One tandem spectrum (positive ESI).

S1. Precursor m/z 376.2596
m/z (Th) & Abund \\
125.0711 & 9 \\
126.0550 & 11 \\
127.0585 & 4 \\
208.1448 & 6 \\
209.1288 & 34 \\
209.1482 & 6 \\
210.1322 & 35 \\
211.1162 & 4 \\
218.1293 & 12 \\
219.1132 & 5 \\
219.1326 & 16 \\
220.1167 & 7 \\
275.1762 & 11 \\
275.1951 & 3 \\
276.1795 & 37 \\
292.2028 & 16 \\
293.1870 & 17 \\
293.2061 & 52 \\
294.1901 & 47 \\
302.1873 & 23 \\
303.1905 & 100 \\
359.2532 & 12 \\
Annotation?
Tentative composition C21H34N3O3+. Some main peaks are unassigned, so the spectrum may be mixed. It comes off at 7.8 min. Collision energy 35.

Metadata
Source: Homo sapiens
Instrument: Thermo Orbitrap Fusion Lumos Tribrid
Material: pre-infusion CD19 CAR-T cells
Clinical group: leukemia
Method: reversed-phase positive mode
Sample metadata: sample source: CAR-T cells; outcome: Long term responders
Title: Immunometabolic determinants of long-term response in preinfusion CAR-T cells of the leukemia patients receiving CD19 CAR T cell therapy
